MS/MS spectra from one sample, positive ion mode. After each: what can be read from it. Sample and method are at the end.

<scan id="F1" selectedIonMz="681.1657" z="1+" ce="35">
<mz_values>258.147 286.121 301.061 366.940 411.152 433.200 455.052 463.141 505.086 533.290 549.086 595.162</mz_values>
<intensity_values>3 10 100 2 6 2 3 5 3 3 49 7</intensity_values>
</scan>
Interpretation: Ranked ion formulas (unconfirmed): C22H39N2O18P2+ 0.34. Eluted at 53.2 min.

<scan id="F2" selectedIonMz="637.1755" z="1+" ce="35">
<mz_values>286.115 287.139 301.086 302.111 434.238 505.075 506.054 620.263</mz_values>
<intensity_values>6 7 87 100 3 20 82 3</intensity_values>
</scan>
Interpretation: Best ion formula, uncertain: C29H33O16+. A better scan would help confirm this. Eluted at 53.2 min.

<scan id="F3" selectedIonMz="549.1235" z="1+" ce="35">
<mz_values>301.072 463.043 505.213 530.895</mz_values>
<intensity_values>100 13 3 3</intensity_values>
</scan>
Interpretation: [M+H]+ of C25H24O14; a weak lead is Chrysoeriol 7-O-(6''-malonyl-glucoside), COc1cc(-c2cc(=O)c3c(O)cc(OC4OC(COC(=O)CC(=O)O)C(O)C(O)C4O)cc3o2)ccc1O or something close to it. Eluted at 53.2 min.
Chance of each structure: Peonidin 3-(6''-malonyl-glucoside), COc1cc(-c2[o+]c3cc(O)cc(O)c3cc2OC2OC(COC(=O)CC(=O)O)C(O)C(O)C2O)ccc1O as [M]+ (0.17); COc1c(OC2OC(COC(=O)CC(=O)O)C(O)C(O)C2O)cc2oc(-c3ccc(O)cc3)cc(=O)c2c1O as [M+H]+ (0.07); Luteolin 4'-methyl ether 7-(6''-malonylglucoside), COc1ccc(-c2cc(=O)c3c(O)cc(OC4OC(COC(=O)CC(=O)O)C(O)C(O)C4O)cc3o2)cc1O as [M+H]+ (0.05); Chrysoeriol 7-O-(6''-malonyl-glucoside), COc1cc(-c2cc(=O)c3c(O)cc(OC4OC(COC(=O)CC(=O)O)C(O)C(O)C4O)cc3o2)ccc1O as [M+H]+ (0.05); something else (0.66)
Peaks: 301.072 C16H13O6+

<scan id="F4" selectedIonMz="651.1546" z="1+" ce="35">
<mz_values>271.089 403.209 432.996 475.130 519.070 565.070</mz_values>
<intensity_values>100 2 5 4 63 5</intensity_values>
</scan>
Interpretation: Ion formula C29H31O17+; adduct and structure open. A better scan would help confirm this. Some main peaks are unassigned, so the spectrum may be mixed. Eluted at 53.3 min.

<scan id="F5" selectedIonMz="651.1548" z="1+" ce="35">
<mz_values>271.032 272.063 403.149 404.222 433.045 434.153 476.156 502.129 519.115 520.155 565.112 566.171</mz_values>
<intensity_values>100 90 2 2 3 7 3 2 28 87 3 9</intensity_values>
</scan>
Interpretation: Ion formula C29H31O17+; adduct and structure open. A better scan would help confirm this. Eluted at 53.4 min.
Peaks: 519.115 C24H23O13+; 520.155 C25H28O12+•

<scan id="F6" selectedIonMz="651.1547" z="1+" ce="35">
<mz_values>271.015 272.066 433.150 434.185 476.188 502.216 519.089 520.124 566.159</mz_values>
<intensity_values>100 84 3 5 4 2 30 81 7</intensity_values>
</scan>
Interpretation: Ion formula C29H31O17+; adduct and structure open. A better scan would help confirm this. Eluted at 53.4 min.

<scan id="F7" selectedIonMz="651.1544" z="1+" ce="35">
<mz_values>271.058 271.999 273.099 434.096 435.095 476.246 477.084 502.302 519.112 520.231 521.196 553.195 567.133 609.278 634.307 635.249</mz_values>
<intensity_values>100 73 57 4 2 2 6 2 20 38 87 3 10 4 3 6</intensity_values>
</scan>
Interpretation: Ion formula C29H31O17+; adduct and structure open. A better scan would help confirm this. Eluted at 53.5 min.

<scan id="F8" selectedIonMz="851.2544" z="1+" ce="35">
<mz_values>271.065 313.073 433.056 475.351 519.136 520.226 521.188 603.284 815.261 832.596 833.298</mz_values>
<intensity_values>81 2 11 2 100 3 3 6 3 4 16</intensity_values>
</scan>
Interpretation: Best ion formula, uncertain: C44H44NaO16+. A better scan would help confirm this. Eluted at 53.6 min.
Peaks: 433.056 C23H13O9+; 519.136 C21H27O15+

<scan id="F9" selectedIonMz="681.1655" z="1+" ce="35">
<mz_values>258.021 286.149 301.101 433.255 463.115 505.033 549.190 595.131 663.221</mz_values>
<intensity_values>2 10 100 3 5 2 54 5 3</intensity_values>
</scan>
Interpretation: Best ion formula, uncertain: C30H33O18+. A better scan would help confirm this. Eluted at 54.3 min.
Chance of each structure for C30H32O18 [M+H]+: Chrysoeriol 7-O-(6''-malonyl-apiosyl-glucoside), COc1cc(-c2cc(=O)c3c(O)cc(OC4OC(COC(=O)CC(=O)O)C(O)C(O)C4OC4OCC(O)(CO)C4O)cc3o2)ccc1O (0.28); something else (0.72)
Peaks: 301.101 C24H13+; 595.131 C26H27O16+

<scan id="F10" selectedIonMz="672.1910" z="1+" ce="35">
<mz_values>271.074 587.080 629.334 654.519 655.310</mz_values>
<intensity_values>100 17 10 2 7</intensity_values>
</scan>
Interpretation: Ranked ion formulas (unconfirmed): C32H34NO15+ 0.38; C30H35NNaO15+ 0.09. Eluted at 54.3 min.

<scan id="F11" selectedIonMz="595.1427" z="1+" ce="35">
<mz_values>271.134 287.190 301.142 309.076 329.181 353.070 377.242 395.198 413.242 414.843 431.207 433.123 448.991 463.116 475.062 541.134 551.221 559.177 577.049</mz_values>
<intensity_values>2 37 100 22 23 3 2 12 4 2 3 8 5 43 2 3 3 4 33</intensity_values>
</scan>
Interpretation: Best ion formula, uncertain: C30H27O13+. A better scan would help confirm this. Eluted at 54.4 min.

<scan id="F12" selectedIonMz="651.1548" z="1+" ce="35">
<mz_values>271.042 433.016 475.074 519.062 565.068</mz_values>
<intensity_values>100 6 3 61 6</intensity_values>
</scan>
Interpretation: Ranked ion formulas (unconfirmed): C23H32N4O16P+ 0.17. Eluted at 54.4 min.

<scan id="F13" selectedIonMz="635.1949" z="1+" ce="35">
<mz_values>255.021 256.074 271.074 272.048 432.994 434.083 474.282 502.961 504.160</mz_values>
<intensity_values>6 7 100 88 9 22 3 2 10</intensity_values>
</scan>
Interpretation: Ranked ion formulas (unconfirmed): C25H40N4O9PS2+ 0.13. Eluted at 54.5 min.

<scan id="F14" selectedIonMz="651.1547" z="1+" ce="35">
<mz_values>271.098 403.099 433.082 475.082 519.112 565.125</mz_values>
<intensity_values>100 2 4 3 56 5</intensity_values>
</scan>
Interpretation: Ion formula C29H31O17+; adduct and structure open. A better scan would help confirm this. Eluted at 55.0 min.

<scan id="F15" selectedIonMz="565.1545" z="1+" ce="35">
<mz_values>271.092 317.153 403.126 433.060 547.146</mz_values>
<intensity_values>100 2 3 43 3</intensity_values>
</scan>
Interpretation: Best ion formula, uncertain: C26H29O14+. A better scan would help confirm this. Some main peaks are unassigned, so the spectrum may be mixed. Eluted at 55.1 min.

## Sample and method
Listed for the study as a whole: Petroselinum crispum, blank sample
Mass spectrometer: LTQ-FT (Thermo Fisher Scientific)
Sample metadata: cultivar: Paramount; treatment: greenhouse grown; tissue: shoot; organism: Petroselinum crispum
Dataset: LC-MS analysis of parsley
